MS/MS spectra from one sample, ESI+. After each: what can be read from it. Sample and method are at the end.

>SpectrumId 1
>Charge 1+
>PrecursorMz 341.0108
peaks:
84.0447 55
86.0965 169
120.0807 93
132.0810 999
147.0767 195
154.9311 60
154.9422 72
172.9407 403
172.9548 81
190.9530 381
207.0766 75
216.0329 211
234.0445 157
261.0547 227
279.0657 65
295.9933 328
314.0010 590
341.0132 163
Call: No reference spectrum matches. No confident formula. Losses from the precursor: HCN to 314.0010, SO3 to 261.0547. Small ions: 132.0810 C9H10N+, 120.0807 C8H10N+, 86.0965 C5H12N+, 84.0447 C4H6NO+. Retention 0.8 min.

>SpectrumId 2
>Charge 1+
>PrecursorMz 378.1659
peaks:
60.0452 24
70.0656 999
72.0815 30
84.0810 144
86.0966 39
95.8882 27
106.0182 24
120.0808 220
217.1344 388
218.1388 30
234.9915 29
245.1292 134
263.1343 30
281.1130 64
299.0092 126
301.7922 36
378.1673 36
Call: Tentatively Pro-Phe-Asp, O=C(O)CC(NC(=O)C(Cc1ccccc1)NC(=O)C1CCCN1)C(=O)O or a related isomer (C18H23N3O6, [M+H]+). Estimated probability 0.64. Retention 0.8 min.
Possible structures for C18H23N3O6 [M+H]+ (probability): 0.64 Pro-Phe-Asp, O=C(O)CC(NC(=O)C(Cc1ccccc1)NC(=O)C1CCCN1)C(=O)O; 0.36 none of these
Assigned peaks: 70.0656 = C4H8N+; 84.0810 = C5H10N+; 120.0808 = C8H10N+; 217.1344 = C13H17N2O+; 245.1292 = C14H17N2O2+; 281.1130 = C13H17N2O5+ (loss of C5H7NO); 378.1673 = precursor

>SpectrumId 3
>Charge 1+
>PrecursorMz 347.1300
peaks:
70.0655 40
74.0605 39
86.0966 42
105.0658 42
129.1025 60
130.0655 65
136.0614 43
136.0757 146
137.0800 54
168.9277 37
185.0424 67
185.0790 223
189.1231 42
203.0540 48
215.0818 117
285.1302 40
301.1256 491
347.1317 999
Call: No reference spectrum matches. No confident formula. Losses from the precursor: CH2O2 to 301.1256. Small ions: 130.0655 C9H8N+, 129.1025 C6H13N2O+, 105.0658 C3H9N2O2+, 86.0966 C5H12N+, 74.0605 C3H8NO+, 70.0655 C4H8N+. Retention 0.9 min.

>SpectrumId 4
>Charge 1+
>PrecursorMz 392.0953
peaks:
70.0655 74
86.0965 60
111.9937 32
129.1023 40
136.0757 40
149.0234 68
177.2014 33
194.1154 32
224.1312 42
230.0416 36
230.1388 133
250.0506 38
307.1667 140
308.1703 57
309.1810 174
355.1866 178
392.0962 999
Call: Ion formula C16H19NNaO9+; adduct and structure open. Another ion of the same compound would help confirm this. Retention 0.9 min.

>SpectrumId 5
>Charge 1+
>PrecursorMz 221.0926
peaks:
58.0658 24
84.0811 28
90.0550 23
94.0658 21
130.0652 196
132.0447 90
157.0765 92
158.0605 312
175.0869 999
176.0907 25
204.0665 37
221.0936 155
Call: [M+H]+ of C11H12N2O3; best candidate, uncertain: Oxindolylalanine, NC(CC1C(=O)Nc2ccccc21)C(=O)O. Estimated probability 0.64. Retention 0.9 min.
Possible structures for C11H12N2O3 [M+H]+ (probability): 0.64 Oxindolylalanine, NC(CC1C(=O)Nc2ccccc21)C(=O)O; 0.04 O=C(O)C1CC2c3ccccc3NOC2N1; 0.04 2-(3-amino-2-oxo-3,4-dihydro-1H-quinolin-4-yl)acetic acid, NC1C(=O)Nc2ccccc2C1CC(=O)O; 0.03 O=C(O)C1CC2(O)c3ccccc3NC2N1; 0.25 none of these
Assigned peaks: 130.0652 = C9H8N+ (loss of C2H5NO3); 132.0447 = C8H6NO+ (loss of C3H7NO2); 157.0765 = C10H9N2+ (loss of CH2O2 + H2O); 158.0605 = C10H8NO+ (loss of CH5NO2); 175.0869 = C10H11N2O+ (loss of CH2O2); 221.0936 = precursor

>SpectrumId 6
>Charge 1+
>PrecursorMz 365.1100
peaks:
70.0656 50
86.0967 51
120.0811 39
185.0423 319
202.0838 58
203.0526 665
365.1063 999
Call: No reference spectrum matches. Ranked ion formulas (unconfirmed): C16H21N4O2S2+ 0.46. Small ions: 120.0811 C8H10N+, 86.0967 C5H12N+, 70.0656 C4H8N+. Retention 0.9 min.

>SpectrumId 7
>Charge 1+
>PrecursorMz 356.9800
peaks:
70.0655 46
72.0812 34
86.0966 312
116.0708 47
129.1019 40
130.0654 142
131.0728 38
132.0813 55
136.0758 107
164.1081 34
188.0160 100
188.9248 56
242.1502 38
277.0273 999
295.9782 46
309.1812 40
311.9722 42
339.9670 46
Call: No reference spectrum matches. No confident formula. Small ions: 136.0758 C8H10NO+, 132.0813 C9H10N+, 130.0654 C9H8N+, 86.0966 C5H12N+. Retention 0.9 min.

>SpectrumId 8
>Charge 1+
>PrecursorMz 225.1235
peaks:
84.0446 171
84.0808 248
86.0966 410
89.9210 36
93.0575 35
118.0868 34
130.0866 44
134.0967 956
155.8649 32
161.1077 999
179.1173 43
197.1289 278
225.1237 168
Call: [M+H]+ of C11H16N2O3; best candidate, uncertain: 2-amino-6-(2-formylpyrrol-1-yl)hexanoic acid, NC(CCCCn1cccc1C=O)C(=O)O. Estimated probability 0.52. Retention 1.1 min.
Possible structures for C11H16N2O3 [M+H]+ (probability): 0.52 2-amino-6-(2-formylpyrrol-1-yl)hexanoic acid, NC(CCCCn1cccc1C=O)C(=O)O; 0.48 none of these
Assigned peaks: 84.0446 = C4H6NO+; 84.0808 = C5H10N+; 86.0966 = C5H12N+; 130.0866 = C6H12NO2+ (loss of C5H5NO); 134.0967 = C9H12N+ (loss of C2H5NO3); 161.1077 = C10H13N2+ (loss of CH2O2 + H2O); 179.1173 = C10H15N2O+ (loss of CH2O2); 197.1289 = C10H17N2O2+ (loss of CO); 225.1237 = precursor

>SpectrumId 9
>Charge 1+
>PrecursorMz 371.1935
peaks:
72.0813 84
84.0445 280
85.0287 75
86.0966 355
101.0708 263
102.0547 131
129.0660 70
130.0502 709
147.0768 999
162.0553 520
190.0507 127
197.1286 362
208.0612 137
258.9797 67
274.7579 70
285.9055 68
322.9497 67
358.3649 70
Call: Likely formula C16H26N4O6 ([M+H]+, ion C16H27N4O6+). Estimated probability 0.77. Retention 1.3 min.
Possible structures for C16H26N4O6 [M+H]+ (probability): 0.07 CC(C)CC(NC(=O)C1CCC(=O)N1)C(=O)NC(CCC(N)=O)C(=O)O (in silico); 0.05 CCC(C)C(NC(=O)C1CCC(=O)N1)C(=O)NC(CCC(N)=O)C(=O)O (in silico); 0.88 none of these
Assigned peaks: 72.0813 = C4H10N+; 84.0445 = C4H6NO+; 85.0287 = C4H5O2+; 86.0966 = C5H12N+; 101.0708 = C4H9N2O+; 102.0547 = C4H8NO2+; 129.0660 = C5H9N2O2+; 130.0502 = C5H8NO3+; 147.0768 = C5H11N2O3+; 162.0553 = C9H8NO2+; 190.0507 = C10H8NO3+; 197.1286 = C10H17N2O2+; 208.0612 = C10H10NO4+

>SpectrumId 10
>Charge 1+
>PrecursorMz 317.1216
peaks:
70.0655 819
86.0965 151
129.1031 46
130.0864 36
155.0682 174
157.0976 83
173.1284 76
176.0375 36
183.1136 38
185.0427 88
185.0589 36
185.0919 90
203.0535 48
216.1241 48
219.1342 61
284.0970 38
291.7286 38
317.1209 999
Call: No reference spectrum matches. No confident formula. Losses from the precursor: C6H10O5 to 155.0682. Small ions: 157.0976 C7H13N2O2+, 129.1031 C6H13N2O+, 86.0965 C5H12N+, 70.0655 C4H8N+. Retention 1.3 min.

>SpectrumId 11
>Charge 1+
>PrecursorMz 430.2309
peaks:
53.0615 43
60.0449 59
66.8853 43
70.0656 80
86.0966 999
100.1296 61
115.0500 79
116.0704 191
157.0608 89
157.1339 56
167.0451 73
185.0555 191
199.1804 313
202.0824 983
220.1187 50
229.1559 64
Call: Likely formula C18H31N5O7 ([M+H]+, ion C18H32N5O7+). Estimated probability 0.90. Retention 1.4 min.
Possible structures for C18H31N5O7 [M+H]+ (probability): 0.06 CC(C)CC(NC(=O)C(CC(N)=O)NC(=O)C(N)CO)C(=O)N1CCCC1C(=O)O (in silico); 0.05 CCC(C)C(NC(=O)C(CC(N)=O)NC(=O)C(N)CO)C(=O)N1CCCC1C(=O)O (in silico); 0.89 none of these
Assigned peaks: 60.0449 = C2H6NO+; 70.0656 = C4H8N+; 86.0966 = C5H12N+; 115.0500 = C4H7N2O2+; 116.0704 = C5H10NO2+; 157.0608 = C6H9N2O3+; 157.1339 = C8H17N2O+; 167.0451 = C7H7N2O3+; 185.0555 = C7H9N2O4+; 199.1804 = C11H23N2O+; 202.0824 = C7H12N3O4+; 229.1559 = C11H21N2O3+

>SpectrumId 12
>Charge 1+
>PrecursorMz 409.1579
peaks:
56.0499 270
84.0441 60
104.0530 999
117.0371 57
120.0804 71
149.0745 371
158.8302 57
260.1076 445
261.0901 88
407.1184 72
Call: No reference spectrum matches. Ranked ion formulas (unconfirmed): C23H25N2O3S+ 0.72. Top candidate: [M+H]+ of C23H24N2O3S. If C23H25N2O3S+: fragments: 261.0901 C18H13O2+, 260.1076 C18H14NO+, 149.0745 C5H13N2OS+, 120.0804 C8H10N+, 117.0371 C5H9OS+, 104.0530 C4H10NS+, 84.0441 C4H6NO+, 56.0499 C3H6N+. Retention 1.4 min.

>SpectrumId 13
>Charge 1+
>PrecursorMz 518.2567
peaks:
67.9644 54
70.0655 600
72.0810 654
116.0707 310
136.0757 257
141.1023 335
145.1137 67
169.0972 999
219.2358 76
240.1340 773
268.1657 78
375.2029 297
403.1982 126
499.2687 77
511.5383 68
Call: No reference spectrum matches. No confident formula. Small ions: 141.1023 C7H13N2O+, 116.0707 C5H10NO2+, 72.0810 C4H10N+, 70.0655 C4H8N+. Retention 1.9 min.

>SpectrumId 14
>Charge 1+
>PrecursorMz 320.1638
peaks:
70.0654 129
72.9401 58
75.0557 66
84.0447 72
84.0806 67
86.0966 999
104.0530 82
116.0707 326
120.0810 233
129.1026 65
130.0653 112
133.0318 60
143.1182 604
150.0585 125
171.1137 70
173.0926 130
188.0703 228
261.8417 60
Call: Likely formula C13H25N3O4S ([M+H]+, ion C13H26N3O4S+). Estimated probability 0.89. Retention 2.0 min.
Assigned peaks: 70.0654 = C4H8N+; 75.0557 = C2H7N2O+; 84.0447 = C4H6NO+; 84.0806 = C5H10N+; 86.0966 = C5H12N+; 104.0530 = C4H10NS+; 116.0707 = C5H10NO2+; 120.0810 = C8H10N+; 129.1026 = C6H13N2O+; 130.0653 = C9H8N+; 133.0318 = C5H9O2S+; 143.1182 = C7H15N2O+; 150.0585 = C5H12NO2S+; 171.1137 = C8H15N2O2+; 173.0926 = C7H13N2O3+

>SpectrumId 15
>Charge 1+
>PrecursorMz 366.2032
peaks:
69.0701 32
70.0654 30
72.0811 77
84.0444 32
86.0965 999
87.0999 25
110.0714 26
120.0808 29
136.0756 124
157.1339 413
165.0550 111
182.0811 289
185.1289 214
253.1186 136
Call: Tentatively Ala-Ile-Tyr, CCC(C)C(NC(=O)C(C)N)C(=O)NC(Cc1ccc(O)cc1)C(=O)O or a related isomer (C18H27N3O5, [M+H]+). Estimated probability 0.52. Retention 2.0 min.
Possible structures for C18H27N3O5 [M+H]+ (probability): 0.17 Ile-Ala-Tyr, CCC(C)C(N)C(=O)NC(C)C(=O)NC(Cc1ccc(O)cc1)C(=O)O; 0.10 Ala-Ile-Tyr, CCC(C)C(NC(=O)C(C)N)C(=O)NC(Cc1ccc(O)cc1)C(=O)O; 0.06 Leu-Ala-Tyr, CC(C)CC(N)C(=O)NC(C)C(=O)NC(Cc1ccc(O)cc1)C(=O)O; 0.67 none of these
Assigned peaks: 72.0811 = C4H10N+; 86.0965 = C5H12N+; 136.0756 = C8H10NO+; 157.1339 = C8H17N2O+; 165.0550 = C9H9O3+; 182.0811 = C9H12NO3+; 185.1289 = C9H17N2O2+; 253.1186 = C12H17N2O4+

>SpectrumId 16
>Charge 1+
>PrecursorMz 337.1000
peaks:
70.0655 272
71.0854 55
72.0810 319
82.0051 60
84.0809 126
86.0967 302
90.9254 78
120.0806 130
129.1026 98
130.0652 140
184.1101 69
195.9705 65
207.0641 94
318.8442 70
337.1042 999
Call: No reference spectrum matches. Ranked ion formulas (unconfirmed): C13H18N2NaO7+ 0.10. Small ions: 130.0652 C9H8N+, 129.1026 C6H13N2O+, 120.0806 C8H10N+, 86.0967 C5H12N+, 84.0809 C5H10N+, 72.0810 C4H10N+, 71.0854 C5H11+, 70.0655 C4H8N+. Retention 2.1 min.

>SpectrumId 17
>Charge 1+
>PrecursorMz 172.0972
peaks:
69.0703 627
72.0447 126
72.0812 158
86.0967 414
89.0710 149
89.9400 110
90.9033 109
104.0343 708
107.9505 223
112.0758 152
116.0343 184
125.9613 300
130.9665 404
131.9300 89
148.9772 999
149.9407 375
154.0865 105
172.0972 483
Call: Ion formula C8H14NO3+; adduct and structure open. A better scan would help confirm this. Retention 2.1 min.

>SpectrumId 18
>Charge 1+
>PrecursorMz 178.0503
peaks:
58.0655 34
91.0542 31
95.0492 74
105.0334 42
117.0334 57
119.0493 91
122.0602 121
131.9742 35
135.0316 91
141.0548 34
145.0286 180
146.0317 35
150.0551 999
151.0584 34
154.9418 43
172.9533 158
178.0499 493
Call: Likely formula C9H7NO3 ([M+H]+, ion C9H8NO3+). Estimated probability 0.79. Retention 2.1 min.
Possible structures for C9H7NO3 [M+H]+ (probability): 0.18 5-Methoxyisatin, COc1ccc2c(c1)C(=O)C(=O)N2; 0.82 none of these
Assigned peaks: 95.0492 = C6H7O+ (loss of C3HNO2); 105.0334 = C7H5O+ (loss of C2H3NO2); 117.0334 = C8H5O+ (loss of CH3NO2); 119.0493 = C8H7O+ (loss of CHNO2); 122.0602 = C7H8NO+ (loss of C2O2); 150.0551 = C8H8NO2+ (loss of CO); 178.0499 = precursor

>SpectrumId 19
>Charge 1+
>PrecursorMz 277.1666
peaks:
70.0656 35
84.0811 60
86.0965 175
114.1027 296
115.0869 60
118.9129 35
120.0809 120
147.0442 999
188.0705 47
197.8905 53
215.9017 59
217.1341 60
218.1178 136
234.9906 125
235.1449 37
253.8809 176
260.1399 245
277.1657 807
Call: [M+H]+ of C14H20N4O2, probably Coumaroyl agmatine, NC(N)=NCCCCNC(=O)C=Cc1ccc(O)cc1. Estimated probability 0.79. Retention 2.1 min.
Possible structures for C14H20N4O2 [M+H]+ (probability): 0.79 Coumaroyl agmatine, NC(N)=NCCCCNC(=O)C=Cc1ccc(O)cc1; 0.21 none of these
Assigned peaks: 84.0811 = C5H10N+; 86.0965 = C5H12N+; 114.1027 = C5H12N3+; 115.0869 = C5H11N2O+; 120.0809 = C8H10N+; 147.0442 = C9H7O2+ coumaroyl acylium; 188.0705 = C11H10NO2+ (loss of C3H11N3); 217.1341 = C13H17N2O+ (loss of CH4N2O); 218.1178 = C13H16NO2+ (loss of CH5N3); 260.1399 = C14H18N3O2+ (loss of NH3); 277.1657 = precursor

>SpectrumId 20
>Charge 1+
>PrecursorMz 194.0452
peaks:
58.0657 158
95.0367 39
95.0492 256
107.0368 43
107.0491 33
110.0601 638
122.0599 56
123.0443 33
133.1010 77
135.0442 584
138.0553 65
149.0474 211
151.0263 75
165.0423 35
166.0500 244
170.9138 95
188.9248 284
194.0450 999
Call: [M+H-H2O]+ of C9H9NO5; best candidate, uncertain: DIMBOA, COc1ccc2c(c1)OC(O)C(=O)N2O. Estimated probability 0.57. Retention 2.1 min.
Possible structures for C9H9NO5 [M+H-H2O]+ (probability): 0.57 DIMBOA, COc1ccc2c(c1)OC(O)C(=O)N2O; 0.43 none of these
Assigned peaks: 95.0492 = C6H7O+ (loss of C3HNO3); 107.0491 = C7H7O+ (loss of C2HNO3); 110.0601 = C6H8NO+ (loss of C3O3); 122.0599 = C7H8NO+ (loss of C2O3); 123.0443 = C7H7O2+ (loss of C2HNO2); 135.0442 = C8H7O2+ (loss of CHNO2); 138.0553 = C7H8NO2+ (loss of C2O2); 149.0474 = C8H7NO2+•; 151.0263 = C7H5NO3+•; 166.0500 = C8H8NO3+ (loss of CO); 194.0450 = precursor

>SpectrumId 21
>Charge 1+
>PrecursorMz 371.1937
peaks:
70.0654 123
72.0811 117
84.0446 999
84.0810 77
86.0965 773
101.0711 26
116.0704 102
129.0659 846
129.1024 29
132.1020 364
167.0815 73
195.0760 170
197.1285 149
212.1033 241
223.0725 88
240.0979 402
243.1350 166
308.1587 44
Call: Likely formula C16H26N4O6 ([M+H]+, ion C16H27N4O6+). Estimated probability 0.81. Retention 2.2 min.
Possible structures for C16H26N4O6 [M+H]+ (probability): 0.09 CC(C)CC(NC(=O)C(CCC(N)=O)NC(=O)C1CCC(=O)N1)C(=O)O (in silico); 0.03 CCC(C)C(NC(=O)C(CCC(N)=O)NC(=O)C1CCC(=O)N1)C(=O)O (in silico); 0.88 none of these
Assigned peaks: 70.0654 = C4H8N+; 72.0811 = C4H10N+; 84.0446 = C4H6NO+; 84.0810 = C5H10N+; 86.0965 = C5H12N+; 116.0704 = C5H10NO2+; 129.0659 = C5H9N2O2+; 132.1020 = C6H14NO2+; 167.0815 = C8H11N2O2+; 195.0760 = C9H11N2O3+; 197.1285 = C10H17N2O2+; 212.1033 = C9H14N3O3+; 223.0725 = C10H11N2O4+; 240.0979 = C10H14N3O4+; 243.1350 = C11H19N2O4+

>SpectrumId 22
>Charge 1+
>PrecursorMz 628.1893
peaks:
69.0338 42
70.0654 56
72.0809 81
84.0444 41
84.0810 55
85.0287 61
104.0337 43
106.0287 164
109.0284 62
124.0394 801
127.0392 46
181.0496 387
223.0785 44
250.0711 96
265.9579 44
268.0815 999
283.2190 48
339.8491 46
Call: Likely formula C27H33NO16 ([M+H]+, ion C27H34NO16+). Estimated probability 0.85. Retention 2.2 min.
Assigned peaks: 69.0338 = C4H5O+; 70.0654 = C4H8N+; 72.0809 = C4H10N+; 84.0444 = C4H6NO+; 84.0810 = C5H10N+; 85.0287 = C4H5O2+; 104.0337 = C3H6NO3+; 106.0287 = C6H4NO+; 109.0284 = C6H5O2+; 124.0394 = C6H6NO2+; 127.0392 = C6H7O3+; 181.0496 = C9H9O4+; 250.0711 = C12H12NO5+; 268.0815 = C12H14NO6+

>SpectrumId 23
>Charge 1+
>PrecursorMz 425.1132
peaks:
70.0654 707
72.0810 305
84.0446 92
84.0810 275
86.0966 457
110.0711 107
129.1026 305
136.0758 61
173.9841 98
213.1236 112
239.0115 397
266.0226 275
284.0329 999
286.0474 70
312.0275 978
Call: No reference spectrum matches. Ranked ion formulas (unconfirmed): C17H21N4O7S+ 0.50. Top candidate: [M+H]+ of C17H20N4O7S. If C17H21N4O7S+: fragment formulas: 312.0275 C11H10N3O6S+, 284.0329 C10H10N3O5S+, 266.0226 C10H8N3O4S+, 239.0115 C9H7N2O4S+, 213.1236 C10H17N2O3+, 136.0758 C8H10NO+, 129.1026 C6H13N2O+, 110.0711 C5H8N3+, 86.0966 C5H12N+, 84.0810 C5H10N+, 84.0446 C4H6NO+, 72.0810 C4H10N+, 70.0654 C4H8N+. Retention 2.2 min.

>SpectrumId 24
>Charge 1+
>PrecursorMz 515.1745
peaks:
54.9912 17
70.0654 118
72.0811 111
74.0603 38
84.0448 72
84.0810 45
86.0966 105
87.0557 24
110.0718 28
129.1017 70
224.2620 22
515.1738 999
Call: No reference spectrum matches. No confident formula. Small ions: 87.0557 C3H7N2O+, 86.0966 C5H12N+, 84.0810 C5H10N+, 84.0448 C4H6NO+, 74.0603 C3H8NO+, 72.0811 C4H10N+, 70.0654 C4H8N+. Retention 2.2 min.

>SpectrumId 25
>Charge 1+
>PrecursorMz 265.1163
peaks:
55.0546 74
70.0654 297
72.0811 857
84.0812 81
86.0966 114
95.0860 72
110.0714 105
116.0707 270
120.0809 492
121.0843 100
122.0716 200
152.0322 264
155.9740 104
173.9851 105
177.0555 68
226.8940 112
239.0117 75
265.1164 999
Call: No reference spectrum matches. No confident formula. Small ions: 120.0809 C8H10N+, 116.0707 C5H10NO2+, 110.0714 C5H8N3+, 95.0860 C7H11+, 86.0966 C5H12N+, 84.0812 C5H10N+, 72.0811 C4H10N+, 70.0654 C4H8N+, 55.0546 C4H7+. Retention 2.2 min.

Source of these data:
Organism: Mus musculus
Acquired on: Q Exactive
Preparation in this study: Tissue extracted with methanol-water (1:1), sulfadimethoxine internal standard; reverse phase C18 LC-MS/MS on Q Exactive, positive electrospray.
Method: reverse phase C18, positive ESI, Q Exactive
Extract: methanol-water (1:1)
Dataset: ABX 3D Mouse Plates 1-16
